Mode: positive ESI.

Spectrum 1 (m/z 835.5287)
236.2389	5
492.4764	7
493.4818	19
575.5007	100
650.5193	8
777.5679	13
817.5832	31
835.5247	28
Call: Ion C43H80O13P+, likely [M+H]+ of C43H79O13P; structure open. Class: Glycerophospholipids. (p = 0.76). RT 5.2 min.
Fragment ions: 575.5007 C37H67O4+ | 835.5247 C43H80O13P+ (precursor)

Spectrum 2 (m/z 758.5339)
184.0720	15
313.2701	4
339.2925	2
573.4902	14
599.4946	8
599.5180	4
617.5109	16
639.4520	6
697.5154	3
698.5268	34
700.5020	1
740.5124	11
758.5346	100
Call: Ion formula probably C41H77NO9P+. (p = 0.75). RT 5.2 min.
Fragment ions: 184.0720 C9H12O4+• | 573.4902 C37H65O4+ | 599.5180 C36H72O4P+ | 617.5109 C39H69O5+ | 697.5154 C40H74O7P+ (CH3NO2 lost) | 698.5268 C40H75O7P+• | 758.5346 C41H77NO9P+ (precursor)

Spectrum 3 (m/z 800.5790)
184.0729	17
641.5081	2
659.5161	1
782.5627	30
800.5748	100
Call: Ion formula probably C44H83NO9P+. RT 5.2 min.

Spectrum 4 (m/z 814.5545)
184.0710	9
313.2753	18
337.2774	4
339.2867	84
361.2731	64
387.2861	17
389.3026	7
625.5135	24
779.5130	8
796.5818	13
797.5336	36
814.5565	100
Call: Ion formula C44H81NO10P+; adduct and structure open. Class: Glycerophospholipids. (p = 0.99). RT 5.3 min.
Fragment ions: 313.2753 C19H37O3+ | 361.2731 C23H37O3+ | 389.3026 C25H41O3+ | 797.5336 C44H78O10P+ (NH3 lost) | 814.5565 C44H81NO10P+ (precursor)

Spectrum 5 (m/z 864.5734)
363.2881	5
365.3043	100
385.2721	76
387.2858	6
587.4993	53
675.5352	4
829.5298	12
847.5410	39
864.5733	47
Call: Ion formula probably C48H83NO10P+. RT 5.3 min.
Fragment ions: 363.2881 C23H39O3+ | 365.3043 C23H41O3+ | 864.5733 C48H83NO10P+ (precursor)

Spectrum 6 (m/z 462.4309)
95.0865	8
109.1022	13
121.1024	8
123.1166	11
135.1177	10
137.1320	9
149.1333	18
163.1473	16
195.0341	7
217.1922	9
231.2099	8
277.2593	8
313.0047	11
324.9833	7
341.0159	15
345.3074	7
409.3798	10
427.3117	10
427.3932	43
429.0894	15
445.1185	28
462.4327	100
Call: Ion formula probably C30H56NO2+. RT 5.3 min.

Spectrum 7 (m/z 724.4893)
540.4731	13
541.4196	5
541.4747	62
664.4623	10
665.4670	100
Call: Ion formula probably C38H72NNaO8P+. RT 5.4 min.

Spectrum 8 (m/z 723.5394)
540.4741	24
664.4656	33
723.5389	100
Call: A weak lead: SM 34:2;O2, C39H77N2O6P, [M+Na]+. (p = 0.55). RT 5.4 min.
Fragment ions: 664.4656 C36H68NNaO6P+ (C3H9N lost) | 723.5389 C39H77N2NaO6P+ (precursor)

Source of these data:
Species: Homo sapiens
Sample metadata: method: positive mode QTOF; strain: HepG2; material: cultured liver cells
Data set: Metabolomics Workbench ST000665 - GNPS - Nonalcoholic fatty liver disease (NAFLD) Studies
